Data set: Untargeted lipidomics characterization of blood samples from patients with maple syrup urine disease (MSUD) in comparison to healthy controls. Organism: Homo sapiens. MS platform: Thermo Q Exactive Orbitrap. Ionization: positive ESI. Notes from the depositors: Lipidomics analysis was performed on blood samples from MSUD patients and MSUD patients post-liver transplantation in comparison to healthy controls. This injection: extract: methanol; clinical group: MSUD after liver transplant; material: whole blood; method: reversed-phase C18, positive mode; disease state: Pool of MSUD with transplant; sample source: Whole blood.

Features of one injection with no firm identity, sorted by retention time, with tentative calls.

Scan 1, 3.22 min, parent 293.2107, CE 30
**strong** 293.2112 [C18H29O3+ (precursor)]
**weak** 72.9063, 79.0553 [C6H7+], 99.0806 [C6H11O+ loss of C12H18O2], 100.0142, 101.0603 [C5H9O2+ loss of C13H20O]
What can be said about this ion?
Tentative composition C18H29O3+. A better scan would help confirm this.

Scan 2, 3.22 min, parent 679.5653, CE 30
**strong** 57.0709 [C4H9+], 81.0707 [C6H9+], 95.0865 [C7H11+], 109.1016 [C8H13+], 121.1017 [C9H13+], 135.1170 [C10H15+], 147.1169 [C11H15+], 149.1327 [C11H17+], 161.1331 [C12H17+], 175.1484 [C13H19+], 215.1791, 259.2423 [C19H31+], 293.2113 [C18H29O3+], 369.3519 [C27H45+]
**weak** 69.0708 [C5H9+], 71.0865 [C5H11+], 83.0861 [C6H11+], 85.1020 [C6H13+], 93.0707 [C7H9+], 97.1020 [C7H13+], 105.0706 [C8H9+], 107.0861 [C8H11+], 123.1171 [C9H15+], 137.1325 [C10H17+], 151.1477, 189.1646 [C14H21+], 201.1643 [C15H21+], 203.1800 [C15H23+], 217.1965 [C16H25+], 233.2259, 233.8162, 243.2107, 287.2739 [C21H35+], 378.0853, 551.1700, 610.8594
Annotation?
Tentative composition C45H75O4+.

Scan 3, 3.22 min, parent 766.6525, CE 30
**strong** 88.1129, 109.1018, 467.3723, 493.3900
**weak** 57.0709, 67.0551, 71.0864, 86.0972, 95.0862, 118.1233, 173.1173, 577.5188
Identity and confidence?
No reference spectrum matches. No formula scored well. By mass alone: 109.1018 C8H13+, 95.0862 C7H11+, 88.1129 C5H14N+, 86.0972 C5H12N+, 67.0551 C5H7+.

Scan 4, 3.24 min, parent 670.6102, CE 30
**strong** 670.6108 [C42H81NNaO3+ (precursor)]
**weak** 57.9276, 95.0860 [C7H11+], 136.0533 [C8H8O2+•], 591.5381, 623.4756
Identity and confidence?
The ion is C42H81NNaO3+. Likely class: Sphingolipids. Another ion of the same compound would help confirm this.

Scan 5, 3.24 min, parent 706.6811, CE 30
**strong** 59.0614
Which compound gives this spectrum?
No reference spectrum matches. Formula candidates: C44H88N3O3+ (64% of fragment height). By mass alone: 59.0614 C2H7N2+.

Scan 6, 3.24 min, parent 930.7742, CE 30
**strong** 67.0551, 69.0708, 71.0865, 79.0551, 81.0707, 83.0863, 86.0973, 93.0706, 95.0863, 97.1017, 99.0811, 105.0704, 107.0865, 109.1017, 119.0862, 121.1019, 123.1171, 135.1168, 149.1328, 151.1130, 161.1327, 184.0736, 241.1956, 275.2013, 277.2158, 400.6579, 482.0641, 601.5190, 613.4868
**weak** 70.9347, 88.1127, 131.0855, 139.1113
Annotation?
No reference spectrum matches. No formula scored well. By mass alone: 161.1327 C12H17+, 151.1130 C10H15O+, 149.1328 C11H17+, 135.1168 C10H15+, 131.0855 C10H11+, 123.1171 C9H15+, 121.1019 C9H13+, 119.0862 C9H11+, 109.1017 C8H13+, 107.0865 C8H11+, 105.0704 C8H9+, 99.0811 C6H11O+, 97.1017 C7H13+, 95.0863 C7H11+, 93.0706 C7H9+, 88.1127 C5H14N+, 86.0973 C5H12N+, 83.0863 C6H11+, 81.0707 C6H9+, 79.0551 C6H7+, 71.0865 C5H11+, 69.0708 C5H9+, 67.0551 C5H7+.

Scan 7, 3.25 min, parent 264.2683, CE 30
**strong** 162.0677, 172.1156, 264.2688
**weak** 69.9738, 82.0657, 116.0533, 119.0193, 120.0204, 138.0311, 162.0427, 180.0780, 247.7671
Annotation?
Tentative composition C18H34N+. Possibly formed in the source.

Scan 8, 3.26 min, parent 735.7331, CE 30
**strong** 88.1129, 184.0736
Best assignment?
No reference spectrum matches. Formula candidates: C47H95N2O3+ (55% of fragment height). By mass alone: 88.1129 C5H14N+.

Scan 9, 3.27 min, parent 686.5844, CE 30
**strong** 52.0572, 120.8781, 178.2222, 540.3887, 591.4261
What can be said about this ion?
The ion is C42H81KNO3+. Another ion of the same compound would help confirm this. Some main peaks are unassigned, so the spectrum may be mixed.

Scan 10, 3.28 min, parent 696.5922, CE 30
**strong** 81.0706 [C6H9+], 83.0864 [C6H11+], 95.0863 [C7H11+], 107.0862 [C8H11+], 109.1018 [C8H13+], 123.1171 [C9H15+], 135.1170 [C10H15+], 147.1170 [C11H15+], 149.1325 [C11H17+], 161.1328 [C12H17+], 175.1486 [C13H19+], 189.1643 [C14H21+], 215.1793, 243.2115 [C18H27+], 369.3518 [C27H45+]
**weak** 57.0710 [C4H9+], 67.0551 [C5H7+], 69.0710 [C5H9+], 71.0864 [C5H11+], 93.0707 [C7H9+], 97.1018 [C7H13+], 105.0704 [C8H9+], 111.1176 [C8H15+], 119.0860 [C9H11+], 121.1018 [C9H13+], 133.1015 [C10H13+], 163.1484 [C12H19+], 179.1796 [C13H23+], 201.1638, 203.1795 [C15H23+], 217.1951 [C16H25+], 229.1947, 233.2268 [C17H29+], 257.2267 [C19H29+], 259.2422 [C19H31+], 287.2728
Annotation?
Likely formula C45H74O4 ([M+NH4]+, ion C45H78NO4+). Likely class: Steroids and steroid derivatives.

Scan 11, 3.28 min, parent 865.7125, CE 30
**strong** 86.0971 [C5H12N+], 146.9815, 682.6469, 806.6418 [C46H90NNaO6P+ loss of C3H9N], 865.7119 [C49H99N2NaO6P+ (precursor)]
**weak** 80.9837, 123.9992, 126.9245, 290.2934, 315.1628, 439.7002, 562.2282
Best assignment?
Tentatively the lipid SM 44:1;O2 (C49H99N2O6P, [M+Na]+).

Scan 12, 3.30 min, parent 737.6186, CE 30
**strong** 59.0615 [C2H7N2+], 88.1130 [C5H14N+]
**weak** 102.1283 [C6H16N+]
What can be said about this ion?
Tentative composition C47H81N2O4+. Another ion of the same compound would help confirm this.

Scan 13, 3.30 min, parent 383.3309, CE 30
**strong** 81.0707 [C6H9+], 383.3310 [C27H43O+ (precursor)]
**weak** 69.0707 [C5H9+], 71.0862 [C5H11+], 83.0862 [C6H11+], 93.0705 [C7H9+], 95.0862 [C7H11+], 97.1017 [C7H13+], 107.0498 [C7H7O+], 107.0859 [C8H11+], 109.1018 [C8H13+], 135.1169 [C10H15+], 137.1328 [C10H17+], 145.1015 [C11H13+], 157.1014 [C12H13+], 159.1168 [C12H15+], 163.1486 [C12H19+], 219.2106, 247.2426 [C18H31+ loss of C9H12O], 253.1946, 365.3196
Which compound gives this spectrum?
Tentatively 3,5-cholestadien-7-one, CC(C)CCCC(C)C1CCC2C3C(=O)C=C4C=CCCC4(C)C3CCC12C or a related isomer (C27H42O, [M+H]+). Likely class: Steroids and steroid derivatives.
Structure candidates for C27H42O [M+H]+, most likely first: 3,5-cholestadien-7-one, CC(C)CCCC(C)C1CCC2C3C(=O)C=C4C=CCCC4(C)C3CCC12C: 0.41; CC(C)CCCC(C)C1CCC2C3=CC=C4CC(=O)CCC4(C)C3CCC21C: 0.20; CC(C)CCCC(C)C1CCC2C3=CC(=O)C4CC=CCC4(C)C3CCC21C: 0.06; other: 0.33

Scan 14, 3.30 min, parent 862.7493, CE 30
**strong** 67.0551 [C5H7+], 69.0708 [C5H9+], 71.0864 [C5H11+], 81.0708 [C6H9+], 83.0864 [C6H11+], 85.1021 [C6H13+], 93.0706 [C7H9+], 95.0863 [C7H11+], 97.1018 [C7H13+], 107.0859 [C8H11+], 109.1017 [C8H13+], 119.0857 [C9H11+], 121.1014 [C9H13+], 123.1174 [C9H15+], 135.1170 [C10H15+], 137.1335 [C10H17+], 145.1011 [C11H13+], 147.1171 [C11H15+], 149.1327 [C11H17+], 161.1326 [C12H17+], 163.1481 [C12H19+], 184.0736 [C9H12O4+•], 243.2116 [C18H27+], 261.2219 [C18H29O+], 289.8835, 317.2475, 339.2910 [C21H39O3+], 341.2971, 545.4578 [C35H61O4+], 549.4886 [C35H65O4+], 571.4689, 573.4874, 575.5046 [C37H67O4+], 599.5040, 613.7736, 752.0213
Which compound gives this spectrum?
Likely formula C53H96O7 ([M+NH4]+, ion C53H100NO7+). Likely class: Glycerolipids.

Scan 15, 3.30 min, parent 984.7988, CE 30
**strong** 71.0864 [C5H11+], 81.0707 [C6H9+], 83.0863 [C6H11+], 95.0863 [C7H11+], 282.2785, 310.3106 [C20H40NO+], 577.5196 [C37H69O4+], 605.5494
**weak** 69.0708 [C5H9+], 83.1199, 85.1021 [C6H13+], 97.1017 [C7H13+], 109.1014 [C8H13+], 121.1016 [C9H13+], 135.1175 [C10H15+], 239.2365, 703.8129
What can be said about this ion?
Likely formula C57H110NO9P ([M+H]+, ion C57H111NO9P+). Likely class: Glycerophospholipids.
Structure candidates for C57H110NO9P [M+H]+, most likely first: CCCCCCCCC=CCCCCCCCC(=O)OC(COC(=O)CCCCCCCCCCCCCCC)COP(=O)(O)OCCNC(=O)CCCCCCCCCCCCCCCCC: 0.19; CCCCCCCCC=CCCCCCCCC(=O)OCC(COP(=O)(O)OCCNC(=O)CCCCCCCCCCCCCCCCC)OC(=O)CCCCCCCCCCCCCCC: 0.09; other: 0.72

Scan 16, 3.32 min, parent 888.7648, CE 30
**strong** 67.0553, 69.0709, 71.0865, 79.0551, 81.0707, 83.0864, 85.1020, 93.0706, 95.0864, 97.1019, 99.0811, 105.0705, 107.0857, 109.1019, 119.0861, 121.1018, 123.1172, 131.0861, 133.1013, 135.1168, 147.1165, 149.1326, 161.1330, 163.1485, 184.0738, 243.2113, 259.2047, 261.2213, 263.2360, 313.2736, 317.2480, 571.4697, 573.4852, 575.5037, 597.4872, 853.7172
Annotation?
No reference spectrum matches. No formula scored well. By mass alone: 163.1485 C12H19+, 161.1330 C12H17+, 149.1326 C11H17+, 135.1168 C10H15+, 133.1013 C10H13+, 131.0861 C10H11+, 123.1172 C9H15+, 121.1018 C9H13+, 119.0861 C9H11+, 109.1019 C8H13+, 107.0857 C8H11+, 105.0705 C8H9+, 99.0811 C6H11O+, 97.1019 C7H13+, 95.0864 C7H11+, 93.0706 C7H9+, 85.1020 C6H13+, 83.0864 C6H11+, 81.0707 C6H9+, 79.0551 C6H7+, 71.0865 C5H11+, 69.0709 C5H9+, 67.0553 C5H7+.
